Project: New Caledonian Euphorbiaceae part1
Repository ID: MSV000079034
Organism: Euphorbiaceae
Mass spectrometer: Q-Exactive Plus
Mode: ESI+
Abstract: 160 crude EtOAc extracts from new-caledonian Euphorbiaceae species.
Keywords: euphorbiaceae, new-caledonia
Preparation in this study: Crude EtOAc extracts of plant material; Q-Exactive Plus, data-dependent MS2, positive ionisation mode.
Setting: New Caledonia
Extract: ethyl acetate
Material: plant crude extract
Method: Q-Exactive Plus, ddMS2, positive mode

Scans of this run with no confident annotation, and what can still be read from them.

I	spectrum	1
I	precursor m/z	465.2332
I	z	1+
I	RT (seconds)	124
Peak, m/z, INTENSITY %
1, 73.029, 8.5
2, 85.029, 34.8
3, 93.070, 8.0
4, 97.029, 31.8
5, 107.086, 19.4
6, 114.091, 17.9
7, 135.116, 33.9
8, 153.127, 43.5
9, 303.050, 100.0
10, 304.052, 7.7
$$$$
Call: Fragments with one fitting formula: 135.116 C10H15+, 114.091 C6H12NO+, 107.086 C8H11+, 97.029 C5H5O2+, 93.070 C7H9+, 85.029 C4H5O2+, 73.029 C3H5O2+.

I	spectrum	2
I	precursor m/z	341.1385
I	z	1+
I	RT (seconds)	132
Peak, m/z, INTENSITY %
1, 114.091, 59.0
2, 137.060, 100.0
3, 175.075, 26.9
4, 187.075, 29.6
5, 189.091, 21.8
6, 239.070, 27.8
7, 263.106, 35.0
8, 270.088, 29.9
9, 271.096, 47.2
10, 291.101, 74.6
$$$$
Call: Fragments with one fitting formula: 114.091 C6H12NO+.

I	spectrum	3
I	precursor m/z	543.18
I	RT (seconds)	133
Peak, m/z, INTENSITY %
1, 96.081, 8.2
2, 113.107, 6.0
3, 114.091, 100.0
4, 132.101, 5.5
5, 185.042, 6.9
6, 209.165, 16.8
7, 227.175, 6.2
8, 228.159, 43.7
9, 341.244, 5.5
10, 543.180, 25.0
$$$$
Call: Fragments with one fitting formula: 114.091 C6H12NO+, 113.107 C6H13N2+, 96.081 C6H10N+.

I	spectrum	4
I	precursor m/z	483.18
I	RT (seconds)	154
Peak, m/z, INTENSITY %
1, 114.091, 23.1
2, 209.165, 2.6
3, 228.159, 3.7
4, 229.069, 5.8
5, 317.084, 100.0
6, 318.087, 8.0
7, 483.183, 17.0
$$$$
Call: Fragments with one fitting formula: 114.091 C6H12NO+.

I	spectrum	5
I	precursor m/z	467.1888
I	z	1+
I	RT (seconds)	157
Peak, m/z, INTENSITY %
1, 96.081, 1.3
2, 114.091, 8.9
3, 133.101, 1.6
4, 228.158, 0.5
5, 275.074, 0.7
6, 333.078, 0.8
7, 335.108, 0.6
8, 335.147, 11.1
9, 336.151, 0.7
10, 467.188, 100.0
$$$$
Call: Fragments with one fitting formula: 114.091 C6H12NO+, 96.081 C6H10N+.

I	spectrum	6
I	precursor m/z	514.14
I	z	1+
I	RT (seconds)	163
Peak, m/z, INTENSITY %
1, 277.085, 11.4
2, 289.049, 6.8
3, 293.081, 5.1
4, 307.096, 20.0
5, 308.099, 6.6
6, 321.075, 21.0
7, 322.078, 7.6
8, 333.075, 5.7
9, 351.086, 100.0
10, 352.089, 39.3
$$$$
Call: Likely formula C26H24O11 ([M+H]+, ion C26H25O11+). What was isolated is the M+1 isotope of that ion. (p = 0.77)

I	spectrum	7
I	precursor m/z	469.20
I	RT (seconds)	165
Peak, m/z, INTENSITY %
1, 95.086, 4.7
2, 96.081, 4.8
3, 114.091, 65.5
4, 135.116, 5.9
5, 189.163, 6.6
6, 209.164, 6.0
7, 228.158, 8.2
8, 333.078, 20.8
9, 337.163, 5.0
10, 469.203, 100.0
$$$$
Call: Fragments with one fitting formula: 135.116 C10H15+, 114.091 C6H12NO+, 96.081 C6H10N+, 95.086 C7H11+.

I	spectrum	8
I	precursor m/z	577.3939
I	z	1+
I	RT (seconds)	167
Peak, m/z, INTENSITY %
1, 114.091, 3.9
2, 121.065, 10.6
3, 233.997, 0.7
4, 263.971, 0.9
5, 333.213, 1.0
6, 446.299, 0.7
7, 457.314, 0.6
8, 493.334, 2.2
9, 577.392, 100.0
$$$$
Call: Fragments with one fitting formula: 121.065 C8H9O+, 114.091 C6H12NO+.

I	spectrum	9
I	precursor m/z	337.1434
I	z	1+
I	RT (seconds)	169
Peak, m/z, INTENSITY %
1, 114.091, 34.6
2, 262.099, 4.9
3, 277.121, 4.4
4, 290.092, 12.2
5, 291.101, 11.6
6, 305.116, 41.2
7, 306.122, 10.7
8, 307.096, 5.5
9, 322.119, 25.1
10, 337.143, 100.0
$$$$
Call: Fragments with one fitting formula: 114.091 C6H12NO+.

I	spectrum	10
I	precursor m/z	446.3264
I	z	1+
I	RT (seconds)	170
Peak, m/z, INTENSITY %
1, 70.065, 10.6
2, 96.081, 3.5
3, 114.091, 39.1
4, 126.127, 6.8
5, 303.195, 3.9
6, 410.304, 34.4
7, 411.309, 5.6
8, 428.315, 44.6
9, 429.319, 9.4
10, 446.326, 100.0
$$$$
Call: Fragments with one fitting formula: 126.127 C8H16N+, 114.091 C6H12NO+, 96.081 C6H10N+, 70.065 C4H8N+. Commonly read as 70.065 (proline immonium), though other structures fit.

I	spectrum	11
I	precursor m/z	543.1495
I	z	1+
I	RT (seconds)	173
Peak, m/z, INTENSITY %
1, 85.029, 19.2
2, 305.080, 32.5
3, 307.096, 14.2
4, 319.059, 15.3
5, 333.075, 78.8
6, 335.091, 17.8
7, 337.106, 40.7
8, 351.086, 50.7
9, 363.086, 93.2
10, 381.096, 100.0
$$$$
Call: Fragments with one fitting formula: 85.029 C4H5O2+.

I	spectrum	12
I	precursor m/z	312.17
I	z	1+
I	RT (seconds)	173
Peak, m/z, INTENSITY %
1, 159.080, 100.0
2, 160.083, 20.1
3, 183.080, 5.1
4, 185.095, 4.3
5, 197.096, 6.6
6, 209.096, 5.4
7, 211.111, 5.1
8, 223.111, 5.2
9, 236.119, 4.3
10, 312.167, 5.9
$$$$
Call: No confident match or formula.

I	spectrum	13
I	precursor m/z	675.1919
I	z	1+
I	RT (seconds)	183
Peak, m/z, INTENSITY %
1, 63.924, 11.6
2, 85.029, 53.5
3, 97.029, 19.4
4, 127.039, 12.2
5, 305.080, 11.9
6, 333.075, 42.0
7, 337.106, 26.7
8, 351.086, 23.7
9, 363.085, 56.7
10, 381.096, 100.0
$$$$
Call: Fragments with one fitting formula: 127.039 C6H7O3+, 97.029 C5H5O2+, 85.029 C4H5O2+.

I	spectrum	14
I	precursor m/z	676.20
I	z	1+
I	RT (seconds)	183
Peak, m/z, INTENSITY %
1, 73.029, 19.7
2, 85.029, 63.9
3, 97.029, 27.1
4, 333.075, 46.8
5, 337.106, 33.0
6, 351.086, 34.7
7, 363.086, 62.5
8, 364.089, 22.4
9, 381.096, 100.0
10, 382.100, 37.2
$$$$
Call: Fragments with one fitting formula: 97.029 C5H5O2+, 85.029 C4H5O2+, 73.029 C3H5O2+.

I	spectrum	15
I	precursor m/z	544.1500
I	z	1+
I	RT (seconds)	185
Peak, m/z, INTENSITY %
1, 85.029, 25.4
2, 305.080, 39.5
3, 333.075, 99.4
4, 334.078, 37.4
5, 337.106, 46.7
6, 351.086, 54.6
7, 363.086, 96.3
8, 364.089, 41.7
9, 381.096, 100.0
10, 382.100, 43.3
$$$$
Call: Fragments with one fitting formula: 85.029 C4H5O2+.

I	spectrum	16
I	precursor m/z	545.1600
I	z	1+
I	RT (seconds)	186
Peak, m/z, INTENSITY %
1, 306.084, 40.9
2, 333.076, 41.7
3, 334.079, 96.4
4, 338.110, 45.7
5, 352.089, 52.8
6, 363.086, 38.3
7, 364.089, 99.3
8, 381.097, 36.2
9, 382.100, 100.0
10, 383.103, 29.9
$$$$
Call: Not annotated.

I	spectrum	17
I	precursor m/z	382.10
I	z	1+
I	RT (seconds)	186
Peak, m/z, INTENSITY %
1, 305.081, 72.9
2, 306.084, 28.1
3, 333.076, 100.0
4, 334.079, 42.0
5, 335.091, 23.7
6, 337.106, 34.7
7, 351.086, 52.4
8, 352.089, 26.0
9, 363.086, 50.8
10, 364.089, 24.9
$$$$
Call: Likely formula C21H16O7 ([M+H]+, ion C21H17O7+). What was isolated is the M+1 isotope of that ion. (p = 0.91)

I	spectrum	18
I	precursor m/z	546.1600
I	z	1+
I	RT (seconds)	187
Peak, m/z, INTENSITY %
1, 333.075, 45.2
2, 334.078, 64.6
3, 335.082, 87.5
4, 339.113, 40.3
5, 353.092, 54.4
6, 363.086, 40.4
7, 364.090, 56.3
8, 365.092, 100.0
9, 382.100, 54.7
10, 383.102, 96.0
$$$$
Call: No annotation.

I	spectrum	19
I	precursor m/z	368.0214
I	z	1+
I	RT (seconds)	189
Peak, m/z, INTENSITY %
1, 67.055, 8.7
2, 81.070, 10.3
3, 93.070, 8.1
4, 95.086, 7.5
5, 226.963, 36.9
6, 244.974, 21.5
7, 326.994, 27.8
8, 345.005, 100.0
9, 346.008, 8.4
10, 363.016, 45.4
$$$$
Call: Fragments with one fitting formula: 95.086 C7H11+, 93.070 C7H9+, 81.070 C6H9+, 67.055 C5H7+.

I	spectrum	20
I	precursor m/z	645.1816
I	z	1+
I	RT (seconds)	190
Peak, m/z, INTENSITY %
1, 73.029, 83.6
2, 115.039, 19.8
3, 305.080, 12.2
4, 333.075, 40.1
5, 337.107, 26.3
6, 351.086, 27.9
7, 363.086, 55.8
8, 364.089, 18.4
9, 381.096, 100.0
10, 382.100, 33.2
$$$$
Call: Fragments with one fitting formula: 115.039 C5H7O3+, 73.029 C3H5O2+.

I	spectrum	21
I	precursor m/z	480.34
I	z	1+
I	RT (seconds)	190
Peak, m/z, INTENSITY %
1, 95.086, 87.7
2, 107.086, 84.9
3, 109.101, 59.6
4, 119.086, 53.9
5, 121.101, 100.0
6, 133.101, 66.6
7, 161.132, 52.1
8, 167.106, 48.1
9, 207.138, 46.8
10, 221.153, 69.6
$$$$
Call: Composition C28H47O6+; not identified further. What was isolated is the M+1 isotope of that ion. (p = 0.92)

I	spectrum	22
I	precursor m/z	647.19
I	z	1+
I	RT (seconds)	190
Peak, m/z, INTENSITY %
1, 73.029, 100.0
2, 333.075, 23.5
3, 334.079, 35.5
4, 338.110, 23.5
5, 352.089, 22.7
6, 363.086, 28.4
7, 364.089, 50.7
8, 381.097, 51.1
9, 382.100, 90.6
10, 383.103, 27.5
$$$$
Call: Fragments with one fitting formula: 73.029 C3H5O2+.

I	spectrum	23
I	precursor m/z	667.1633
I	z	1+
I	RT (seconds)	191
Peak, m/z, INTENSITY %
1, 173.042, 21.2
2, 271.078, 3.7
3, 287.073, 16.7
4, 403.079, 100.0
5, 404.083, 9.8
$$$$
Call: Not annotated.

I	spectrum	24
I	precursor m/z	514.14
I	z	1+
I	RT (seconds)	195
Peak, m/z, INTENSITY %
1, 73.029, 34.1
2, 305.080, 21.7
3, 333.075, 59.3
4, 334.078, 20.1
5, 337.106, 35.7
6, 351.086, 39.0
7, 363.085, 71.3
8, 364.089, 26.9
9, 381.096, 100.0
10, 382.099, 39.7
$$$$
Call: Tentative composition C26H25O11+. What was isolated is the M+1 isotope of that ion.

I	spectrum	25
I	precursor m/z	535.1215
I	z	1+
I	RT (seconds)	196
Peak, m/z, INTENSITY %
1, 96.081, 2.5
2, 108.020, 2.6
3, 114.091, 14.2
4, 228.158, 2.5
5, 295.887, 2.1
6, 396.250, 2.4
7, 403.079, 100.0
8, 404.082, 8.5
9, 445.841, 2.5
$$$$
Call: Fragments with one fitting formula: 114.091 C6H12NO+.

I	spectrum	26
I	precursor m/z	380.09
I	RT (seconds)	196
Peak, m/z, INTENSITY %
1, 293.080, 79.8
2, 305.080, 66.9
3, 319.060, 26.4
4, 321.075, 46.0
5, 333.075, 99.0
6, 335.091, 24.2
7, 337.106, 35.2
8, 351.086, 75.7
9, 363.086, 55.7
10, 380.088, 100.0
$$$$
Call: Likely metal adduct ion. (p = 0.62)

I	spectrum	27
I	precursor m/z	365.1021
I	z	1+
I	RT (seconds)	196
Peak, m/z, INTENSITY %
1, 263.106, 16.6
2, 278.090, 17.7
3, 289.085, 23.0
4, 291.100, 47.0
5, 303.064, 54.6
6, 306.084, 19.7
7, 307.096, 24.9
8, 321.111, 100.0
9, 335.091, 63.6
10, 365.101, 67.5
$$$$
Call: No confident match or formula.

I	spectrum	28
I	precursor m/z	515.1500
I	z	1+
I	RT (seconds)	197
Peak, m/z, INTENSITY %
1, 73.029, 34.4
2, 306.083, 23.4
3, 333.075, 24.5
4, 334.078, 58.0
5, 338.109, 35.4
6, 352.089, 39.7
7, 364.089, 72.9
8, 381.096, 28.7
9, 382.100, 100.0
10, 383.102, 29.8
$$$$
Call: Fragments with one fitting formula: 73.029 C3H5O2+.

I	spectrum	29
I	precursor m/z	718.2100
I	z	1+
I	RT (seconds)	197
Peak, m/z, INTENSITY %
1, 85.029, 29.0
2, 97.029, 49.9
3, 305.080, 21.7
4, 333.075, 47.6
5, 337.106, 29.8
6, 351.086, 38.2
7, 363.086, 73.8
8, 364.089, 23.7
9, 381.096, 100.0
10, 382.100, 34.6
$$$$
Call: Fragments with one fitting formula: 97.029 C5H5O2+, 85.029 C4H5O2+.

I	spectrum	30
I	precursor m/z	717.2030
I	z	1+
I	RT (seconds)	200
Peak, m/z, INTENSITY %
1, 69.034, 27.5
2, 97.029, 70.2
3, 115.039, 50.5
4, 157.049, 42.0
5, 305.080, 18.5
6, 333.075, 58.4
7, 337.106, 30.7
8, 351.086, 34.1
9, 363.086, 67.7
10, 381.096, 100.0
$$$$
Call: Fragments with one fitting formula: 115.039 C5H7O3+, 97.029 C5H5O2+, 69.034 C4H5O+.
